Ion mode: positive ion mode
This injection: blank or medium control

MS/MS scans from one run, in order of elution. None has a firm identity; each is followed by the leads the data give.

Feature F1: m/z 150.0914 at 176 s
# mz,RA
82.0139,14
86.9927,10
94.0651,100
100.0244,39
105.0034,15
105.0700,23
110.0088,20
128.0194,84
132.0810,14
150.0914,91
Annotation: Composition C9H12NO+; not identified further.

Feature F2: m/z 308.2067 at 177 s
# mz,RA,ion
58.0656,11,
74.0967,7,
90.9766,14,
105.0336,11,C7H5O+
113.0598,100,C6H9O2+ loss of C8H21NO4
114.0631,9,
181.0233,5,
181.0475,7,
241.0684,32,
263.1491,11,C12H23O6+ loss of C2H7N
Annotation: Best ion formula, uncertain: C14H30NO6+. Estimated probability 0.51.
Possible structures for C14H26O6 [M+NH4]+ (probability): C=C(C)C(=O)OCCOCCOCCOCCOCC 0.10; none of these 0.90

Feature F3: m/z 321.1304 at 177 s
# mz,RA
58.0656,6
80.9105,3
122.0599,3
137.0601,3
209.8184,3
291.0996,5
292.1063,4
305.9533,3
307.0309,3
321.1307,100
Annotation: Composition C15H22NaO6+; not identified further. Another ion of the same compound would help confirm this.

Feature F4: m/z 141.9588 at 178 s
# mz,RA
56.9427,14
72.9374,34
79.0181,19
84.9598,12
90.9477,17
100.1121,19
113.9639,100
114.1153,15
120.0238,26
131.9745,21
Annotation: Reads as inorganic or metal-containing ion. Estimated probability 0.80.

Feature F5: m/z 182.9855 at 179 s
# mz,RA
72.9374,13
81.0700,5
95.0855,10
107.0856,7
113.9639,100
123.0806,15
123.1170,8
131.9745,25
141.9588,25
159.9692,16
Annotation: Likely iron adduct ion: FeC5H7N2O2+. This scan alone may not settle the call. Estimated probability 0.92.

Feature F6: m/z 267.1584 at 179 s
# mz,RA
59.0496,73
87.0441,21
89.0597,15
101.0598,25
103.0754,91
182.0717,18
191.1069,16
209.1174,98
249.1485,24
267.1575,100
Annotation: Candidate ion formulas, none certain: C15H23O4+ 0.84. If C15H23O4+: fragments: 249.1485 C15H21O3+, 209.1174 C12H17O3+, 191.1069 C12H15O2+, 103.0754 C5H11O2+, 101.0598 C5H9O2+, 87.0441 C4H7O2+, 59.0496 C3H7O+. Precursor loses H2O to 249.1485.

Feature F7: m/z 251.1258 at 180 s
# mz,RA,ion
59.0496,14,C3H7O+ loss of C9H13NaO3
101.0234,4,
101.0598,100,C5H9O2+ loss of C7H11NaO2
151.0392,18,
151.0755,8,C9H11O2+ loss of C3H9NaO2
163.1094,4,C9H16NaO+ loss of C3H4O3
197.0125,6,
233.0808,24,
234.0842,6,
251.1258,20,precursor
Annotation: Likely formula C12H20O4 ([M+Na]+, ion C12H20NaO4+). Another ion of the same compound would help confirm this. Estimated probability 0.83.

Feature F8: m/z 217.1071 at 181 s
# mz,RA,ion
97.0648,39,C6H9O+ loss of C4H8O4
111.0442,88,C6H7O2+ loss of C4H10O3
113.0598,34,C6H9O2+ loss of C4H8O3
125.0599,100,C7H9O2+ loss of C3H8O3
129.0549,18,C6H9O3+ loss of C4H8O2
153.0548,81,C8H9O3+ loss of C2H8O2
155.0704,91,C8H11O3+ loss of C2H6O2
157.0859,18,C8H13O3+ loss of C2H4O2
173.0811,79,C8H13O4+ loss of C2H4O
217.1071,63,precursor
Annotation: Best ion formula, uncertain: C10H17O5+. Estimated probability 0.59.
